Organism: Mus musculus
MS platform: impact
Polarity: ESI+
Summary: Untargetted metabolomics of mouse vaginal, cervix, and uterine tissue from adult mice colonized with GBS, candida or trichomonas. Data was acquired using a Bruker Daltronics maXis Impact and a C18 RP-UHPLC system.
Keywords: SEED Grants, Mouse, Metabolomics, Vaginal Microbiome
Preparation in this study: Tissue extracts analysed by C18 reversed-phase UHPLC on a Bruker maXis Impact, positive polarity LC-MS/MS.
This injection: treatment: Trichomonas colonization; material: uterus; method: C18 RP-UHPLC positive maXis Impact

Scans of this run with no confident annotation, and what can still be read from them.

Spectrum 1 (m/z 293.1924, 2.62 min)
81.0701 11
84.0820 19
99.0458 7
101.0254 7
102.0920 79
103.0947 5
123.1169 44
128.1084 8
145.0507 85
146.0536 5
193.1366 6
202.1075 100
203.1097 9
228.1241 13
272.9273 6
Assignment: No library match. No formula scored well. By mass alone: 128.1084 C7H14NO+, 123.1169 C9H15+, 84.0820 C5H10N+, 81.0701 C6H9+. Often a marker: 84.0820 (lysine or pipecolate immonium); isomers are possible.

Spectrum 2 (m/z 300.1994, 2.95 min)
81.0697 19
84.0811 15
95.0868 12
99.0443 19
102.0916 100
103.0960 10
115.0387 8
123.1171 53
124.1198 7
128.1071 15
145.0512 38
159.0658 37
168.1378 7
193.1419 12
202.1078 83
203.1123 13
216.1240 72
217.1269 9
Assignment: Likely magnesium adduct ion: MgC12H31NO4Na+. Estimated probability 0.56.

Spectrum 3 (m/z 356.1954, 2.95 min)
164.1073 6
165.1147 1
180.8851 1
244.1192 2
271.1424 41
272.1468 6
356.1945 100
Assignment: C18H27N3NaO3+; most likely C18H27N3O3 as [M+Na]+. No structure assigned. Another ion of the same compound would help confirm this. Estimated probability 0.85.
Peak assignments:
  m/z 164.1073 C10H14NO+ (C8H13N2NaO2 lost)
  m/z 271.1424 C14H20N2NaO2+ (C4H7NO lost)
  m/z 356.1945 precursor

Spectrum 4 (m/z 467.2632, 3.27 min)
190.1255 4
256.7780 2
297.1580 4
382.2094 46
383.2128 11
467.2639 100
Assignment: Best ion formula, uncertain: C24H36N4NaO4+. Estimated probability 0.56.
Ranked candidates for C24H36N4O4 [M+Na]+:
  CCCNC(=O)N(C)CC1Oc2ncc(C3=CCCC3)cc2C(=O)N(C(C)CO)CC1C (0.07)
  CC(C)NC(=O)N1CCC(CC(=O)O)C(CCN2CC3CC(C2)c2cccc(=O)n2C3)C1 (0.04)
  not listed (0.89)
Peak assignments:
  m/z 382.2094 C20H29N3NaO3+ (C4H7NO lost)
  m/z 467.2639 precursor

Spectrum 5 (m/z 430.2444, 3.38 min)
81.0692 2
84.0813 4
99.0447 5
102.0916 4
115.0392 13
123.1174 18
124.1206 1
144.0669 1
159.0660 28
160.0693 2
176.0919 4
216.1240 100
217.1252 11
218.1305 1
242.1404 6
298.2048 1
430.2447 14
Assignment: [M+H]+ of C21H35NO8, probably COC(=O)CCC(=O)OCCN1C(C)(C)CC(OC(=O)CCC(=O)OC)CC1(C)C. Estimated probability 0.78.
Ranked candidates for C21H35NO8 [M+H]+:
  COC(=O)CCC(=O)OCCN1C(C)(C)CC(OC(=O)CCC(=O)OC)CC1(C)C (0.78)
  not listed (0.22)
Peak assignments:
  m/z 99.0447 C5H7O2+
  m/z 102.0916 C5H12NO+
  m/z 115.0392 C5H7O3+ (*C(=O)CCC(=O)OC)
  m/z 123.1174 C9H15+
  m/z 159.0660 C7H11O4+ (*CCOC(=O)CCC(=O)OC)
  m/z 216.1240 C10H18NO4+
  m/z 242.1404 C12H20NO4+ (C9H16O4 lost)
  m/z 430.2447 precursor

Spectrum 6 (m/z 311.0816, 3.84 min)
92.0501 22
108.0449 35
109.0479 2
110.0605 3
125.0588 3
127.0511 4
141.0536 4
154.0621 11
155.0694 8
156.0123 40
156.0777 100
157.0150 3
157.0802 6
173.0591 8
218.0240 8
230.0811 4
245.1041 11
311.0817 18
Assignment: [M+H]+ of C12H14N4O4S, probably Sulfadimethoxine, COc1cc(NS(=O)(=O)c2ccc(N)cc2)nc(OC)n1. Estimated probability 0.79.
Ranked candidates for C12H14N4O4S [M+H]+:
  Sulfadimethoxine, COc1cc(NS(=O)(=O)c2ccc(N)cc2)nc(OC)n1 (0.79)
  sulphamoprine, COc1cc(OC)nc(NS(=O)(=O)c2ccc(N)cc2)n1 (0.09)
  Sulfadoxine, COc1ncnc(NS(=O)(=O)c2ccc(N)cc2)c1OC (0.05)
  not listed (0.07)
Peak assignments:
  m/z 92.0501 C6H6N+ (*c1ccc(N)cc1)
  m/z 108.0449 C6H6NO+
  m/z 154.0621 C6H8N3O2+ (*Nc1cc(OC)nc(OC)n1)
  m/z 156.0123 C6H6NO2S+ (*S(=O)(=O)c1ccc(N)cc1)
  m/z 156.0777 C6H10N3O2+ (*Nc1cc(OC)nc(OC)n1)
  m/z 218.0240 C6H8N3O4S+ (*S(=O)(=O)Nc1cc(OC)nc(OC)n1)
  m/z 245.1041 C12H13N4O2+ (H2O2S lost)
  m/z 311.0817 precursor

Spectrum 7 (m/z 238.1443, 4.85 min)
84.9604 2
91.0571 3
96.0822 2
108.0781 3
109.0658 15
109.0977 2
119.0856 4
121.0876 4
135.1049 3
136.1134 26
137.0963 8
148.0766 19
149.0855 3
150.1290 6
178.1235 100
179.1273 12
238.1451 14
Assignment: C13H20NO3+; most likely C13H19NO3 as [M+H]+. No structure assigned. Estimated probability 0.86.
Peak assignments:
  m/z 109.0658 C7H9O+ (C6H11NO2 lost)
  m/z 119.0856 C9H11+ (C4H9NO3 lost)
  m/z 136.1134 C9H14N+ (C4H6O3 lost)
  m/z 137.0963 C9H13O+ (C4H7NO2 lost)
  m/z 148.0766 C9H10NO+ (C4H10O2 lost)
  m/z 150.1290 C10H16N+ (C3H4O3 lost)
  m/z 178.1235 C11H16NO+ (C2H4O2 lost)
  m/z 238.1451 precursor

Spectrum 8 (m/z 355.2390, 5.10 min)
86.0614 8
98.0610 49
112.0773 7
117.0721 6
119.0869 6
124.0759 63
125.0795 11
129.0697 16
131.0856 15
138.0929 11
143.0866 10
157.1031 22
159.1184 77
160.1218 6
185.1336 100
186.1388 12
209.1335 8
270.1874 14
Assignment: Best ion formula, uncertain: C22H31N2O2+. Estimated probability 0.77.
Peak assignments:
  m/z 86.0614 C4H8NO+
  m/z 98.0610 C5H8NO+
  m/z 112.0773 C6H10NO+
  m/z 119.0869 C9H11+
  m/z 124.0759 C7H10NO+
  m/z 129.0697 C10H9+
  m/z 131.0856 C10H11+
  m/z 138.0929 C8H12NO+
  m/z 143.0866 C11H11+
  m/z 159.1184 C12H15+ (C10H16N2O2 lost)
  m/z 185.1336 C14H17+ (C8H14N2O2 lost)
  m/z 209.1335 C16H17+ (C6H14N2O2 lost)
  m/z 270.1874 C18H24NO+ (C4H7NO lost)

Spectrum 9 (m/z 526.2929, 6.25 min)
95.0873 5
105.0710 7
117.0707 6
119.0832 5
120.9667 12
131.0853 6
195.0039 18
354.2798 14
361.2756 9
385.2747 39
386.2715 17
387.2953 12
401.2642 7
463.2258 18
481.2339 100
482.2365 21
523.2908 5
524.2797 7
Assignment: Composition C27H45NO7P+; not identified further. This scan alone may not settle the call. Estimated probability 0.96.
Peak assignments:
  m/z 105.0710 C8H9+
  m/z 117.0707 C9H9+
  m/z 131.0853 C10H11+
  m/z 361.2756 C23H37O3+ (C4H8NO4P lost)
  m/z 385.2747 C25H37O3+ (C2H8NO4P lost)
  m/z 386.2715 C24H36NO3+ (C3H9O4P lost)
  m/z 463.2258 C25H36O6P+ (C2H9NO lost)
  m/z 481.2339 C25H38O7P+ (C2H7N lost)

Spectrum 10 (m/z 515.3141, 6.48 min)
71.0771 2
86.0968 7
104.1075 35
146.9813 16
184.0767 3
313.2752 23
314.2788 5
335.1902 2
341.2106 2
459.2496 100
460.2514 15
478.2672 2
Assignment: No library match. No formula scored well. By mass alone: 104.1075 C5H14NO+, 86.0968 C5H12N+. Often a marker: 104.1075 (choline); isomers are possible.

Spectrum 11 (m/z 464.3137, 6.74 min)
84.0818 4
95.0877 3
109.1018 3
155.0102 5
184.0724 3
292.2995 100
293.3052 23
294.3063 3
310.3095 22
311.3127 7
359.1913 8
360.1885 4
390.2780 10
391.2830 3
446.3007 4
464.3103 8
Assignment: C23H47NO6P+; most likely C23H46NO6P as [M+H]+. No structure assigned. This scan alone may not settle the call. Estimated probability 0.92.
Ranked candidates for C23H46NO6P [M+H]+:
  CCCCCC=CCC=CCCCCCCCCNCCOP(=O)(O)OCC(O)CO (in silico) (0.12)
  not listed (0.88)
Peak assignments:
  m/z 155.0102 C3H8O5P+
  m/z 292.2995 C20H38N+ (C3H9O6P lost)
  m/z 390.2780 C20H41NO4P+ (C3H6O2 lost)
  m/z 464.3103 precursor

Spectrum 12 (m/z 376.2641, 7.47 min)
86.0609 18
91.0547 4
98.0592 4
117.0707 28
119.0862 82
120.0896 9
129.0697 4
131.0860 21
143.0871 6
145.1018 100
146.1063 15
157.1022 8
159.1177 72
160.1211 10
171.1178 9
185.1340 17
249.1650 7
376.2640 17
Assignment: C26H34NO+; most likely C26H33NO as [M+H]+. No structure assigned. Estimated probability 0.88.
Peak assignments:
  m/z 86.0609 C4H8NO+
  m/z 117.0707 C9H9+
  m/z 119.0862 C9H11+
  m/z 129.0697 C10H9+
  m/z 131.0860 C10H11+
  m/z 143.0871 C11H11+
  m/z 145.1018 C11H13+
  m/z 157.1022 C12H13+
  m/z 159.1177 C12H15+
  m/z 171.1178 C13H15+
  m/z 185.1340 C14H17+ (C12H17NO lost)
  m/z 249.1650 C19H21+ (C7H13NO lost)
  m/z 376.2640 precursor

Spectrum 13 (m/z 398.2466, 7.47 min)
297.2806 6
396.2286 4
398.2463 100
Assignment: Composition C26H33NNaO+; not identified further. Another ion of the same compound would help confirm this.

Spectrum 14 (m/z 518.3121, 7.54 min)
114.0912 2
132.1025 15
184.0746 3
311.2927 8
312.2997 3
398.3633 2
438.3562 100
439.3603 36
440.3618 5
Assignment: C24H49NNaO7S+; most likely C24H49NO7S as [M+Na]+. No structure assigned. Estimated probability 0.89.
Ranked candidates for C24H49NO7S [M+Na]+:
  CCCCCCCCCCCCCCCCCC(=O)OCCN(CCO)CCOS(=O)(=O)O (in silico) (0.21)
  not listed (0.79)
Peak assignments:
  m/z 132.1025 C6H14NO2+
  m/z 438.3562 C24H49NNaO4+ (SO3 lost)

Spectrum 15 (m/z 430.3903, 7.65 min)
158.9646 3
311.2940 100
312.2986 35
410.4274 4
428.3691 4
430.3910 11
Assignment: Tentatively bis(2-hydroxyethyl)-methyl-(2-octadecanoyloxyethyl)azanium, CCCCCCCCCCCCCCCCCC(=O)OCC[N+](C)(CCO)CCO or a related isomer (C25H52NO4, [M]+). Estimated probability 0.62.
Ranked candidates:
  bis(2-hydroxyethyl)-methyl-(2-octadecanoyloxyethyl)azanium, CCCCCCCCCCCCCCCCCC(=O)OCC[N+](C)(CCO)CCO as [M]+ (0.62)
  2-(2-prop-2-enoxyethoxy)ethyl octadecanoate, C=CCOCCOCCOC(=O)CCCCCCCCCCCCCCCCC as [M+NH4]+ (0.04)
  2-[2-[2-(methylamino)ethoxy]ethoxy]ethyl octadecanoate, CCCCCCCCCCCCCCCCCC(=O)OCCOCCOCCNC as [M+H]+ (0.03)
  not listed (0.31)
Peak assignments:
  m/z 311.2940 C20H39O2+ (C5H13NO2 lost)
  m/z 430.3910 precursor
